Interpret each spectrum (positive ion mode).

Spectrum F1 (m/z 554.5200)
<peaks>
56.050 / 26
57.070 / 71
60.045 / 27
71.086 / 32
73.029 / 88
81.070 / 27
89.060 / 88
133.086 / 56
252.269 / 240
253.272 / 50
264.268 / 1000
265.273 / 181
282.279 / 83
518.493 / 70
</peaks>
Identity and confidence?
A weak lead: Cer 34:1;O3, C34H67NO4, [M+H]+. Confidence 0.68. It comes off at 6.6 min.
Peak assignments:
57.070 C4H9+
73.029 C3H5O2+
252.269 C17H34N+
264.268 C18H34N+
282.279 C18H36NO+
518.493 C34H64NO2+ (loss of 2 H2O)

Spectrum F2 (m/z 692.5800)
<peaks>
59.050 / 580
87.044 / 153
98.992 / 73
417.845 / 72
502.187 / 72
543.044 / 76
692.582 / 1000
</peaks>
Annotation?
Low-mass fragments fit 87.044 C4H7O2+, 59.050 C3H7O+. It comes off at 6.6 min.

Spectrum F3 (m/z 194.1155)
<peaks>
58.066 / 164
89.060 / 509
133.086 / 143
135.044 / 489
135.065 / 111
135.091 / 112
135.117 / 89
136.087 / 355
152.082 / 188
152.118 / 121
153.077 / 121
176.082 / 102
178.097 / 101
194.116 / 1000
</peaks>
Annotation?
Low-mass fragments fit 135.091 C8H11N2+, 89.060 C4H9O2+, 58.066 C3H8N+. Commonly read as 89.060 (polyethylene glycol unit), though other structures fit. It comes off at 6.6 min.

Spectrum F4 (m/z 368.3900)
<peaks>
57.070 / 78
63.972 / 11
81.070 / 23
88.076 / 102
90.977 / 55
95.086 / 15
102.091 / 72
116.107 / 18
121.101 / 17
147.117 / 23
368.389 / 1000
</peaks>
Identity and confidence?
Ion formula probably C24H50NO+. Confidence 0.55. It comes off at 6.7 min.
Peak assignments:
57.070 C4H9+
81.070 C6H9+
88.076 C4H10NO+
95.086 C7H11+
102.091 C5H12NO+
116.107 C6H14NO+
121.101 C9H13+
368.389 precursor
Structure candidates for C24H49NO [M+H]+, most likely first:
tetracosanamide, CCCCCCCCCCCCCCCCCCCCCCCC(N)=O: 22%
4-icosylmorpholine, CCCCCCCCCCCCCCCCCCCCN1CCOCC1: 7%
none of these: 71%

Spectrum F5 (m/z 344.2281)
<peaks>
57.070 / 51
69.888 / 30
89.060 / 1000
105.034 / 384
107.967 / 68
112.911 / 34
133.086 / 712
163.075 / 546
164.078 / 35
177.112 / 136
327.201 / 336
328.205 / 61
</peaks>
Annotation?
Likely heptaethylene glycol, OCCOCCOCCOCCOCCOCCOCCO (C14H30O8, [M+NH4]+). Likely class: Organooxygen compounds. Confidence 0.88. It comes off at 6.6 min.
Peak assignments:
57.070 C4H9+
89.060 C4H9O2+
105.034 C7H5O+
133.086 C6H13O3+
163.075 C10H11O2+
177.112 C8H17O4+
327.201 C14H31O8+ (loss of NH3)
Structure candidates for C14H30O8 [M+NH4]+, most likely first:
heptaethylene glycol, OCCOCCOCCOCCOCCOCCOCCO: 88%
none of these: 12%

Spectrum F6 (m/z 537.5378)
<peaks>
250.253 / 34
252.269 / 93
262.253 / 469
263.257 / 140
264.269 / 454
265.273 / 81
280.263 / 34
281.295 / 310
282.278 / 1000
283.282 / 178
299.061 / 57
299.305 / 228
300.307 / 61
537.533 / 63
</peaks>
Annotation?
Tentatively N-[2-(hexadecanoylamino)ethyl]hexadecanamide, CCCCCCCCCCCCCCCC(=O)NCCNC(=O)CCCCCCCCCCCCCCC or a related isomer (C34H68N2O2, [M+H]+). Likely class: Fatty Acyls. Confidence 0.64. It comes off at 6.6 min.
Peak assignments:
252.269 C17H34N+
262.253 C18H32N+
264.269 C18H34N+
281.295 C18H37N2+
282.278 C18H36NO+
299.305 C18H39N2O+
537.533 precursor
Structure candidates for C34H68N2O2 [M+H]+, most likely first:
N-[2-(hexadecanoylamino)ethyl]hexadecanamide, CCCCCCCCCCCCCCCC(=O)NCCNC(=O)CCCCCCCCCCCCCCC: 64%
none of these: 36%

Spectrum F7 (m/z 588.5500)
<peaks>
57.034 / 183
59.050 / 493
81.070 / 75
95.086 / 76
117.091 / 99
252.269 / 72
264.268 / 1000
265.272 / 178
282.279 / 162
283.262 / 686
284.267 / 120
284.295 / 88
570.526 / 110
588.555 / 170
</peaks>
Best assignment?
Tentative formulas, best first: C37H70N3O2+ (85% of fragment height). Low-mass fragments fit 95.086 C7H11+, 81.070 C6H9+, 59.050 C3H7O+, 57.034 C3H5O+. It comes off at 6.6 min.

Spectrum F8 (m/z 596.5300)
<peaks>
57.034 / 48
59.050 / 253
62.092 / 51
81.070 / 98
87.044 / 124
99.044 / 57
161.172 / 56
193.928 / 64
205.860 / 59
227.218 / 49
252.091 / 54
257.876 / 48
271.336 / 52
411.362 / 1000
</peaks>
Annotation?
Ion formula probably C36H70NO5+. This scan alone may not settle the call. Much of the strong signal is not assigned to this ion. It comes off at 6.6 min.

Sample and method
Source: Homo sapiens
MS platform: Q Exactive
Method: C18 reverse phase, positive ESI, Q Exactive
Extract: ethanol-water (9:1)
Time: day 3
Material: feces
